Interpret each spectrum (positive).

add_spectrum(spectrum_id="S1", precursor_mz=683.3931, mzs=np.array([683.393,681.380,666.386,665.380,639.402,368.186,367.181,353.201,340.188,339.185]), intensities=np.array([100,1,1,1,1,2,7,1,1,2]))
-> Mass differences fit H2O to 665.380, CO2 to 639.402. Ranked ion formulas (unconfirmed): C38H55N2O9+, score 0.12. Observed at 6.4 min.

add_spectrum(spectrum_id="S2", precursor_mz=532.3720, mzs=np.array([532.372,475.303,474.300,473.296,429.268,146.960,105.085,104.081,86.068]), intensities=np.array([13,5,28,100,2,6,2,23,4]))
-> Mass differences fit C3H9N to 473.296. By mass alone: 104.081 C3H10N3O+. Observed at 6.4 min.

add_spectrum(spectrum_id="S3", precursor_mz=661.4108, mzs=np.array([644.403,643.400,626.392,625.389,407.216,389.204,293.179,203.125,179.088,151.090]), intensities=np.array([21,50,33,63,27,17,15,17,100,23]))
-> Mass differences fit H2O to 643.400, 2 H2O to 625.389. Observed at 6.5 min.

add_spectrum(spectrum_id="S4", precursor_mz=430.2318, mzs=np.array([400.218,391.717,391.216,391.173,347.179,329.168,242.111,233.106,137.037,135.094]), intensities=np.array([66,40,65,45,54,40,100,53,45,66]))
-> Unknown. Observed at 5.9 min.

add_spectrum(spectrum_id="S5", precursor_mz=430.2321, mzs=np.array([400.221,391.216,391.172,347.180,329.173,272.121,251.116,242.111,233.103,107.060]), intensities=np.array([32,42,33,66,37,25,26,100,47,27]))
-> Mass differences fit CH2O to 400.221. By mass alone: 107.060 C6H7N2+. Observed at 6.0 min.

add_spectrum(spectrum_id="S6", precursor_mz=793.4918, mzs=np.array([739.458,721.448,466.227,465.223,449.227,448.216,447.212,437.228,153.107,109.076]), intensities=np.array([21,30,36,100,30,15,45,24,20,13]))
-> Mass differences fit 3 H2O to 739.458. By mass alone: 109.076 C6H9N2+. Observed at 6.1 min.

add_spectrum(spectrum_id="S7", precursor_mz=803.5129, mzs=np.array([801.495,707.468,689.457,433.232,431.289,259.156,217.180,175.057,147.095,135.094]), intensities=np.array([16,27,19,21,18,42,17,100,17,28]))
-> No confident match or formula. Observed at 6.0 min.

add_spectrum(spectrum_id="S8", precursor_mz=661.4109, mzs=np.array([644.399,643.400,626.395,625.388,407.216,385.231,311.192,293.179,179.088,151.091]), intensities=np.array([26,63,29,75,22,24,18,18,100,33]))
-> Mass differences fit H2O to 643.400, 2 H2O to 625.388. Observed at 6.4 min.

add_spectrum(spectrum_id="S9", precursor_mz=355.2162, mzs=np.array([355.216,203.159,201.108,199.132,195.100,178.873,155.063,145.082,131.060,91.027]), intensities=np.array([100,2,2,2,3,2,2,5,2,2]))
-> By mass alone: 131.060 C8H7N2+. Observed at 6.6 min.

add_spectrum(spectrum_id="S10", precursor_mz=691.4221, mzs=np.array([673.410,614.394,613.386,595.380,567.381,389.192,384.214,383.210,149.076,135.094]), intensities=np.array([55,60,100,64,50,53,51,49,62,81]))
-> Ion formula probably C42H59O8+. Observed at 6.0 min.

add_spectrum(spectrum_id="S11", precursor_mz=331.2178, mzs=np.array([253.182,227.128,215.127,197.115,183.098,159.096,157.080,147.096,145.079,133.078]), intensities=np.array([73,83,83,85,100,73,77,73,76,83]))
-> No confident match or formula. Observed at 6.2 min.

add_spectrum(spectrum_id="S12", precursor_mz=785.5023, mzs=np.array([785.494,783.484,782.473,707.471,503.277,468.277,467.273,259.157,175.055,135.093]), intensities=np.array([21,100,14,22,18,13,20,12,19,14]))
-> No annotation. Observed at 6.0 min.

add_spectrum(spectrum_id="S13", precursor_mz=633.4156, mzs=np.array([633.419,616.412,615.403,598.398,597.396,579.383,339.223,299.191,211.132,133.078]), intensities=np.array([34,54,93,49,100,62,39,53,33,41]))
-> Composition C40H57O6+; not identified further. This ion alone may not settle the call. Observed at 5.9 min.

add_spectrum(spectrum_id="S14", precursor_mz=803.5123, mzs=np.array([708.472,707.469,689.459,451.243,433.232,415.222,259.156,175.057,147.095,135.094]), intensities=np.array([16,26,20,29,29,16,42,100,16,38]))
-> Not annotated. Observed at 6.0 min.

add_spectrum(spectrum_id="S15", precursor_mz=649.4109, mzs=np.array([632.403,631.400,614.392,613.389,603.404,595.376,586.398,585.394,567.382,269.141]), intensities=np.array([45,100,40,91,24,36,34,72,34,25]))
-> Ion formula probably C40H57O7+. Observed at 6.3 min.

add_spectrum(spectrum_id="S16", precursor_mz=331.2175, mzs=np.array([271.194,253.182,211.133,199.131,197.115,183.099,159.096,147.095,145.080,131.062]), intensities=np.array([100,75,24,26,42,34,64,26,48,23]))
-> No annotation. Observed at 6.2 min.

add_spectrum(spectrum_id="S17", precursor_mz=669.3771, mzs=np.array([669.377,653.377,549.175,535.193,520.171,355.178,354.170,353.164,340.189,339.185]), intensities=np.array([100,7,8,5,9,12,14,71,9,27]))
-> Ranked ion formulas (unconfirmed): C37H53N2O9+, score 0.35. Observed at 6.0 min.

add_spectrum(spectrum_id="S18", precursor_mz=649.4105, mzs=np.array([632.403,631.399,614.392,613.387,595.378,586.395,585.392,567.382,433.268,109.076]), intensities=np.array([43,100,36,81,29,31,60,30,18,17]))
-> Ion formula probably C40H57O7+. (p = 0.76). Observed at 6.2 min.
Annotated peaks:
  567.382 C39H51O3+ loss of CH6O4
  585.392 C39H53O4+ loss of CH2O2 + H2O
  595.378 C40H51O4+ loss of 3 H2O
  613.387 C40H53O5+ loss of 2 H2O
  631.399 C40H55O6+ loss of H2O

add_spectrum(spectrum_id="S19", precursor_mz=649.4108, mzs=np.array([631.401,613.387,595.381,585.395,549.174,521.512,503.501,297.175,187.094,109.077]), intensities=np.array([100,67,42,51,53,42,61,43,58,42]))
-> Ion formula probably C40H57O7+. A better scan would help confirm this. Some main peaks are unassigned, so the spectrum may be mixed. Observed at 6.4 min.

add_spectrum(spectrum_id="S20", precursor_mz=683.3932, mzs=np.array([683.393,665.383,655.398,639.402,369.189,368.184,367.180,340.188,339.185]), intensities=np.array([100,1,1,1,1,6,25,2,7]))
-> Not annotated. Observed at 6.5 min.

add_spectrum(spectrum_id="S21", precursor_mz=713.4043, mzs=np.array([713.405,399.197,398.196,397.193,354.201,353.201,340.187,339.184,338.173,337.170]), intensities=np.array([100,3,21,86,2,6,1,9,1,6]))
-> Ion formula probably C42H58NaO8+. This ion alone may not settle the call. Observed at 6.2 min.

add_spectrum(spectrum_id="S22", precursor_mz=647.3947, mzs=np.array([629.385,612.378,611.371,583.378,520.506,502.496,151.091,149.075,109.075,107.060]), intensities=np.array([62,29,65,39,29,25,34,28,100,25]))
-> Mass differences fit 2 H2O to 611.371, CH2O2 + H2O to 583.378. By mass alone: 107.060 C6H7N2+. Observed at 5.9 min.

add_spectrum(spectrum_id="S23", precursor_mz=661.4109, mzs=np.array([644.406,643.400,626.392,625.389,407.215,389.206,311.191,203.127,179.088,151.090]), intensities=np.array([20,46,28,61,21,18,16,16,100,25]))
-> Mass differences fit H2O to 643.400, 2 H2O to 625.389. Observed at 6.5 min.

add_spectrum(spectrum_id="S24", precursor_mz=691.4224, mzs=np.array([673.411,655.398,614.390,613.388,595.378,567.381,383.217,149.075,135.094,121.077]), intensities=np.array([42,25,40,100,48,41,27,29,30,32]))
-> Ion formula probably C42H59O8+. Some main peaks are unassigned, so the spectrum may be mixed. Observed at 6.0 min.

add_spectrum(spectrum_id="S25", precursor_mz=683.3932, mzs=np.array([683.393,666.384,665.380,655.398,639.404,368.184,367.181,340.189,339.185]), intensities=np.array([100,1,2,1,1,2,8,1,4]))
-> Mass differences fit H2O to 665.380, CO to 655.398. Observed at 6.4 min.

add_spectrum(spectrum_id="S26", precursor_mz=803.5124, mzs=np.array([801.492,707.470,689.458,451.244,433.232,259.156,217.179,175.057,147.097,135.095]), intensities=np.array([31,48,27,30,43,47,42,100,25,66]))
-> No annotation. Observed at 5.9 min.

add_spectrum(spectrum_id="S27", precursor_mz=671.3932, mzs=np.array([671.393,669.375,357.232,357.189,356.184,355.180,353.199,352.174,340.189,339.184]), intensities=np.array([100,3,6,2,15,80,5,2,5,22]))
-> Ion formula probably C40H56NaO7+. This ion alone may not settle the call. Observed at 6.3 min.

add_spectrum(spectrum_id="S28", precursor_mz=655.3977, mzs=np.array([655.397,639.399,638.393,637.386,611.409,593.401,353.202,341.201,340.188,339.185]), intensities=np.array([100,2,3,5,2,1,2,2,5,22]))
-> Ion C40H56NaO6+, likely [M+Na]+ of C40H56O6; structure open. Observed at 6.4 min.

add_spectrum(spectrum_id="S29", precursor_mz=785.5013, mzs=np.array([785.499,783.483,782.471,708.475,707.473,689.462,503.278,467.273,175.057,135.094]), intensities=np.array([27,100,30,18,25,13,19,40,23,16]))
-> Unknown. Observed at 6.0 min.

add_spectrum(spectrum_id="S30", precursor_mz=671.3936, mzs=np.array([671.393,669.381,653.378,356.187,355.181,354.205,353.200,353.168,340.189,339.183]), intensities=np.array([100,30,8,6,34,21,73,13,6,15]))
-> Ion formula probably C40H56NaO7+. This ion alone may not settle the call. Observed at 6.2 min.

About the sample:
Source: Sarcophyton glaucum
Mass spectrometer: maXis
Sample metadata: latitude and longitude as deposited: 7.18 N, 134.36 E; method: C18 reverse phase, ESI positive, maXis; genotype: clade F; material: soft coral tissue, dried; extract: dichloromethane-methanol (1:1)
Project: Sarcophyton coral samples from Palau
